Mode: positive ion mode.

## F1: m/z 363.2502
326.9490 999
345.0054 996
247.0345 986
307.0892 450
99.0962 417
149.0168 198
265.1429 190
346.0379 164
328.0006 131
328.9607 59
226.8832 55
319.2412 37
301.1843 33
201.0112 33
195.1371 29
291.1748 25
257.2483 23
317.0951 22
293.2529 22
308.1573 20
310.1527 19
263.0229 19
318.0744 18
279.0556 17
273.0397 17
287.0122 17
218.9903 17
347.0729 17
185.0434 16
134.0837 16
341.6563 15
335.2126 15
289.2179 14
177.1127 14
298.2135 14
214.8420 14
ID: Tentative composition C22H35O4+. Much of the strong signal is not assigned to this ion. Retention 3.7 min.

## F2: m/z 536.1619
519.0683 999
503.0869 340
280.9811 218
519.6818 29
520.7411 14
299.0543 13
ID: Reads as siloxane background ion. A better scan would help confirm this. (p = 0.93). Retention 3.4 min.

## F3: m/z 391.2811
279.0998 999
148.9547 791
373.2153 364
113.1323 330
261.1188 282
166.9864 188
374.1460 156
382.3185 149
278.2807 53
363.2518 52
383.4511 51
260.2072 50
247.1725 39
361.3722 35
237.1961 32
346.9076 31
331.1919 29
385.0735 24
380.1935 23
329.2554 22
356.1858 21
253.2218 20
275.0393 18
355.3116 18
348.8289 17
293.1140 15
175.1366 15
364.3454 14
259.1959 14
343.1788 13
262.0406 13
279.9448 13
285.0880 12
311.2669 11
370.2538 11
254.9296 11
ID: Tentative composition C24H39O4+. Much of the strong signal is not assigned to this ion. Retention 4.2 min.

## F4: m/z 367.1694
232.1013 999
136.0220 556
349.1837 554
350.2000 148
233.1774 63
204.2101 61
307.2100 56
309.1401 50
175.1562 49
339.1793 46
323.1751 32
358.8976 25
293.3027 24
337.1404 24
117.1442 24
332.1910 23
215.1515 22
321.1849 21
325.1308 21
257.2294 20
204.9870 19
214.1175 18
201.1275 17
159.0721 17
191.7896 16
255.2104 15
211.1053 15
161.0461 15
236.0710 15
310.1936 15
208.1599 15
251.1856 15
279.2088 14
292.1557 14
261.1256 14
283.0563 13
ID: Composition C15H23N6O5+; not identified further. A better scan would help confirm this. Much of the strong signal is not assigned to this ion. Retention 4.3 min.

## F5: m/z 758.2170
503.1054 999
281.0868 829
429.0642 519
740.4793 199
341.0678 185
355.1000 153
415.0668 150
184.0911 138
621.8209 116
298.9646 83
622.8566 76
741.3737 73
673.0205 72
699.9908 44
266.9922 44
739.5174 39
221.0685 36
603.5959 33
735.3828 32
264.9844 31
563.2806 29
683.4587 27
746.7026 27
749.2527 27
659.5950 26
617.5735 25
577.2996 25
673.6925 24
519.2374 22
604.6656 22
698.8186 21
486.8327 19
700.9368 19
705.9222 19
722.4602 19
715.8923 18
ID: Reads as siloxane background ion. A better scan would help confirm this. (p = 0.93). Retention 4.0 min.

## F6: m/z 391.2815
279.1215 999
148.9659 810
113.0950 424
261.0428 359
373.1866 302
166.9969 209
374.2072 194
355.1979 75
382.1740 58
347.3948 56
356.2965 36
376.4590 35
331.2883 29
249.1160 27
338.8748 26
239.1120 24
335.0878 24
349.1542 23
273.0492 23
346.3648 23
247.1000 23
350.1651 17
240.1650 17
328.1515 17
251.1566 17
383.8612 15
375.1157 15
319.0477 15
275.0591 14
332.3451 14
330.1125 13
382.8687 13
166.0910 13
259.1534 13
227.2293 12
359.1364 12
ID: Tentative composition C24H39O4+. Much of the strong signal is not assigned to this ion. Retention 3.2 min.

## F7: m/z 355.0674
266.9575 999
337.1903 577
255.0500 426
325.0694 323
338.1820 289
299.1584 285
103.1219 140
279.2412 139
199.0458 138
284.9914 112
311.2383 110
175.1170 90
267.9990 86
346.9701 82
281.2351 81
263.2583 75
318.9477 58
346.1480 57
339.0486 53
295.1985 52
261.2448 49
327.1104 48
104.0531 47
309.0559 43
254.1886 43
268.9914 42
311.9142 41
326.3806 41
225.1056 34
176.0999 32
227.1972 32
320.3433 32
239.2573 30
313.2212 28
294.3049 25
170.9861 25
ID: Reads as siloxane background ion. A better scan would help confirm this. (p = 0.93). Retention 3.3 min.

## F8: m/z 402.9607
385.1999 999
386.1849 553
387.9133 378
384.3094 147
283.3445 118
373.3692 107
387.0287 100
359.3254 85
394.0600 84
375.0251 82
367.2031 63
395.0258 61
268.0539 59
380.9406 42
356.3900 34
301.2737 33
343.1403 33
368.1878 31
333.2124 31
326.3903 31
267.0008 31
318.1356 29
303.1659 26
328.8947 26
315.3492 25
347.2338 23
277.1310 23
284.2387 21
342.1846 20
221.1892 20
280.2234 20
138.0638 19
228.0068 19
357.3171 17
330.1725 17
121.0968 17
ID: Reads as inorganic or metal-containing ion. A better scan would help confirm this. (p = 0.78). Retention 4.2 min.

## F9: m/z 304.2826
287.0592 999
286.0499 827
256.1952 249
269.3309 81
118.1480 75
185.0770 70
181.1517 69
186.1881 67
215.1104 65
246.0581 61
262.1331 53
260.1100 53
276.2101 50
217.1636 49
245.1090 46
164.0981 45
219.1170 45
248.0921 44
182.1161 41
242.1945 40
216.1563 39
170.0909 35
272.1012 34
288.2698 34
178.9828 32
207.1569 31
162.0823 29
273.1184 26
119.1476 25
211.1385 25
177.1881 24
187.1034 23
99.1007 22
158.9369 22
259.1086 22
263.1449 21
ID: Composition C17H38NO3+; not identified further. A better scan would help confirm this. Much of the strong signal is not assigned to this ion. Retention 3.7 min.

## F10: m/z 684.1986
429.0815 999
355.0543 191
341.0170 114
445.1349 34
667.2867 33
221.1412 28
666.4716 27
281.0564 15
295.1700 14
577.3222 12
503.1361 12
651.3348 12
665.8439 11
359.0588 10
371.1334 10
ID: Reads as siloxane background ion. A better scan would help confirm this. (p = 0.93). Retention 3.6 min.

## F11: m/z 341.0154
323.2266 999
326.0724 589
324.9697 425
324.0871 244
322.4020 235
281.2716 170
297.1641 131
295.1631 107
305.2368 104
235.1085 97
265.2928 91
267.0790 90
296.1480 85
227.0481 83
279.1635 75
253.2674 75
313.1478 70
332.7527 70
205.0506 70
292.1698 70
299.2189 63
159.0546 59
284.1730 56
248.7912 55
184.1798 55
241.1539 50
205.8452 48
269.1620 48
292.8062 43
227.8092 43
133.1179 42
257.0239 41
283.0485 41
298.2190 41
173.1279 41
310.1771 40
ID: Reads as inorganic or metal-containing ion. A better scan would help confirm this. (p = 0.78). Retention 3.8 min.

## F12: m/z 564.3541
133.0849 999 C6H13O3+ (piece *CCOCCOCCO)
177.1111 201 C8H17O4+ (piece *CCOCCOCCOCCO)
156.9478 105
270.0449 77
210.8537 75
281.0372 73
339.8856 63
354.1162 63
456.3969 62
283.8351 61
306.9573 59
553.1920 57
98.8823 54
ID: Likely dodecaethylene glycol, OCCOCCOCCOCCOCCOCCOCCOCCOCCOCCOCCOCCO (C24H50O13, [M+NH4]+). Class: Organooxygen compounds. (p = 0.77). Retention 4.3 min.
Ranked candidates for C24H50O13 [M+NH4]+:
- dodecaethylene glycol, OCCOCCOCCOCCOCCOCCOCCOCCOCCOCCOCCOCCO: 0.77
- OCCOCCOCCOCCOCCOCCCCOCCOCCOCCOCCOCCOO: 0.04
- something else: 0.19

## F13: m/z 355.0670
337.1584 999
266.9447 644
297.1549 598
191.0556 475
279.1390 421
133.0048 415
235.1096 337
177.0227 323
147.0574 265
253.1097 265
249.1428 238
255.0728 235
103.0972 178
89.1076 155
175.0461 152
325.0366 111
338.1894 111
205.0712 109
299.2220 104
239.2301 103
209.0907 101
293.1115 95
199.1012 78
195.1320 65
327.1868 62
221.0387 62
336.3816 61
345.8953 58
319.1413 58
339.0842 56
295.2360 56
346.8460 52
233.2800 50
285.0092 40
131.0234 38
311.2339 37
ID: Reads as siloxane background ion. A better scan would help confirm this. (p = 0.93). Retention 4.3 min.

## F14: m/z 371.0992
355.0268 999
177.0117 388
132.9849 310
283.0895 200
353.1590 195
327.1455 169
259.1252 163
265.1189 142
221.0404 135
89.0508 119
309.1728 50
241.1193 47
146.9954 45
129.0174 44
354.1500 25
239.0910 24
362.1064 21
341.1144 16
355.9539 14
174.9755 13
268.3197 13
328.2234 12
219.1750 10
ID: Reads as siloxane background ion. A better scan would help confirm this. (p = 0.93). Retention 3.9 min.

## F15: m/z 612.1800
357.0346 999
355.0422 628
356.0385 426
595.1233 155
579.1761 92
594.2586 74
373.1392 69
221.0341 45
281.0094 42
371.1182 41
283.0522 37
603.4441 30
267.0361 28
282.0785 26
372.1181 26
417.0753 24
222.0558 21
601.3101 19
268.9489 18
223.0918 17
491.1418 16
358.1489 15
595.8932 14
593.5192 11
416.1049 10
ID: Reads as siloxane background ion. A better scan would help confirm this. (p = 0.93). Retention 3.9 min.

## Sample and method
Source: Homo sapiens
MS platform: LTQ Orbitrap Velos
Preparation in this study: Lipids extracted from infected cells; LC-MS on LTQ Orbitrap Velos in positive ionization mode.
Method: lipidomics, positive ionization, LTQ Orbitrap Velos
Material: cells
Strain: 2B4
Dose: MOI 5
Treatment: icSARS-CoV delta ORF6 mutant infection
Time: 60 h post-infection
Data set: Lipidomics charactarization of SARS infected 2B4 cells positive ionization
